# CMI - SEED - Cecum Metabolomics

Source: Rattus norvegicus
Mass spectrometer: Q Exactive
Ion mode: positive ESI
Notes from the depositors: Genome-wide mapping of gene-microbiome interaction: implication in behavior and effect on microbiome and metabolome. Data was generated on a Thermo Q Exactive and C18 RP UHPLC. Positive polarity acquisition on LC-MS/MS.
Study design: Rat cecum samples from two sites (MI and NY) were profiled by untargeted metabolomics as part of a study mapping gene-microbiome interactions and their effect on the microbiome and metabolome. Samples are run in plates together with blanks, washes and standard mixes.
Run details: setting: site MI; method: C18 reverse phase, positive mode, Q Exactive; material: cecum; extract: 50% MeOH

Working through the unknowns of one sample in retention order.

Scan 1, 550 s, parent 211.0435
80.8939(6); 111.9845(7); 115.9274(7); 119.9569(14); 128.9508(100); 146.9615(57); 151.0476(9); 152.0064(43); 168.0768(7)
Reads as inorganic or metal-containing ion. Confidence 0.80.

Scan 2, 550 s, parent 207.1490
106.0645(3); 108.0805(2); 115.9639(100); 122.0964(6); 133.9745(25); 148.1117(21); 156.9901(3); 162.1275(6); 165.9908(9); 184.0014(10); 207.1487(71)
Ion formula probably C12H19N2O+. Another ion of the same compound would help confirm this.

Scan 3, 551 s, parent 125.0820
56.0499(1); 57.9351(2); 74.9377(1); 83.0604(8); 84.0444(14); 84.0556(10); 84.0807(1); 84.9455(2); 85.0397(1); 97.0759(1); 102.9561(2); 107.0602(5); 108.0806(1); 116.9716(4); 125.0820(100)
Ion formula probably C5H9N4+.

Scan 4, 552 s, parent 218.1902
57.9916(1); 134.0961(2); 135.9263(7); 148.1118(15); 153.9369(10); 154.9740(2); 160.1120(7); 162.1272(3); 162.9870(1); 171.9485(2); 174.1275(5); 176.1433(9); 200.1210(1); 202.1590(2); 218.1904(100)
Ion formula probably C15H24N+. Confidence 0.63.
Chance of each structure for C15H23N [M+H]+: 3,5,5,8,8-pentamethyl-6,7-dihydronaphthalen-2-amine, Cc1cc2c(cc1N)C(C)(C)CCC2(C)C: 0.21; Myrmicarin 217, CCCc1c(CC)c2n3c1CCC3CCC2: 0.15; other: 0.64
Peaks: 218.1904 = C15H24N+ precursor; 202.1590 = C14H20N+ (loss of CH4); 176.1433 = C12H18N+ (loss of C3H6); 174.1275 = C12H16N+ (loss of C3H8); 162.1272 = C11H16N+ (loss of C4H8); 160.1120 = C11H14N+ (loss of C4H10); 148.1118 = C10H14N+ (loss of C5H10); 134.0961 = C9H12N+ (loss of C6H12)

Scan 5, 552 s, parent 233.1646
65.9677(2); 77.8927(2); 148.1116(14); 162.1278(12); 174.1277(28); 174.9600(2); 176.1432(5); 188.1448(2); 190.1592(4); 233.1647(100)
Likely formula C14H20N2O ([M+H]+, ion C14H21N2O+). Confidence 0.80.
Peaks: 233.1647 = C14H21N2O+ precursor; 190.1592 = C13H20N+ (loss of HNCO); 176.1432 = C12H18N+ (loss of C2H3NO); 174.1277 = C12H16N+ (loss of C2H5NO); 162.1278 = C11H16N+ (loss of C3H5NO); 148.1116 = C10H14N+ (loss of C4H7NO)

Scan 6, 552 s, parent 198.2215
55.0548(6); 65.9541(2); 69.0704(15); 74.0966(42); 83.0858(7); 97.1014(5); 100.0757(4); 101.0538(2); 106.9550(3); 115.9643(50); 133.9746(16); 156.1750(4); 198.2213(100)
Ion formula probably C13H28N+. Confidence 0.71.
Chance of each structure for C13H27N [M+H]+: CCCCNC1CCCCCCCC1 (in silico): 0.08; CCN(CC)CC(C)CCC=C(C)C (in silico): 0.03; other: 0.89
Peaks: 198.2213 = C13H28N+ precursor; 156.1750 = C10H22N+ (loss of C3H6); 97.1014 = C7H13+ (loss of C6H15N); 83.0858 = C6H11+ (loss of C7H17N); 74.0966 = C4H12N+ (loss of C9H16); 69.0704 = C5H9+ (loss of C8H19N); 55.0548 = C4H7+ (loss of C9H21N)

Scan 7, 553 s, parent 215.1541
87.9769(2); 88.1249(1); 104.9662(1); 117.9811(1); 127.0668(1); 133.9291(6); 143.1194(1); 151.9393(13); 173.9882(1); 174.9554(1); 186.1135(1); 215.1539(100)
Reads as inorganic or metal-containing ion. Confidence 0.80.

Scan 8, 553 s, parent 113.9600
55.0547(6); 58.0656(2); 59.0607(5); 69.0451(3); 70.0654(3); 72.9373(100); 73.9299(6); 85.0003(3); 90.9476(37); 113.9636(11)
Reads as inorganic or metal-containing ion. Confidence 0.80.

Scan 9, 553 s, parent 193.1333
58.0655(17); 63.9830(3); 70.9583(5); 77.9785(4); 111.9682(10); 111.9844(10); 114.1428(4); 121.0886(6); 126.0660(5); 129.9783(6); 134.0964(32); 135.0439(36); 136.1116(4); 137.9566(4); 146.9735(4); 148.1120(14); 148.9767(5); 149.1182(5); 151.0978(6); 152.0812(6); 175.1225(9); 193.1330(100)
Ion formula probably C11H17N2O+.

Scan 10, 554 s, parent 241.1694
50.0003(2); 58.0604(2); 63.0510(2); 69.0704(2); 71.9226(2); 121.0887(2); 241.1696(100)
Ion formula probably C16H21N2+.

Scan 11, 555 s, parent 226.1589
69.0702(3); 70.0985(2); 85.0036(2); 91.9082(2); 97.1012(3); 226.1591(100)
Ion formula probably C16H20N+.

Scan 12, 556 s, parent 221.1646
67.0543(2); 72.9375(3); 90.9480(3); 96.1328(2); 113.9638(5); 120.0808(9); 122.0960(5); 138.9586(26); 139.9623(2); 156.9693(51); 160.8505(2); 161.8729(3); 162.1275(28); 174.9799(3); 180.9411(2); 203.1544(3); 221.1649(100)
Reads as inorganic or metal-containing ion. Confidence 0.80.

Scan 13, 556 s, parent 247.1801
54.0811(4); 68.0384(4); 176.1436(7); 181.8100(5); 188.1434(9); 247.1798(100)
Likely formula C15H22N2O ([M+H]+, ion C15H23N2O+). Confidence 0.88.
Peaks: 247.1798 = C15H23N2O+ precursor; 188.1434 = C13H18N+ (loss of C2H5NO); 176.1436 = C12H18N+ (loss of C3H5NO)

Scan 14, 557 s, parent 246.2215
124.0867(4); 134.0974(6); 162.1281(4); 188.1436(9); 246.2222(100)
Likely formula C17H27N ([M+H]+, ion C17H28N+). Confidence 0.88.
Chance of each structure for C17H27N [M+H]+: 1-[2-(4-methylpentan-2-yl)phenyl]piperidine, CC(C)CC(C)c1ccccc1N1CCCCC1: 0.12; other: 0.88
Peaks: 246.2222 = C17H28N+ precursor; 188.1436 = C13H18N+ (loss of C4H10); 162.1281 = C11H16N+ (loss of C6H12)

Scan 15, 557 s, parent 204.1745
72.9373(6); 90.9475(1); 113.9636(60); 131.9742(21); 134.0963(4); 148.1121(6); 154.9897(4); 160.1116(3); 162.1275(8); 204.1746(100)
Ion formula probably C14H22N+. May be an in-source fragment.
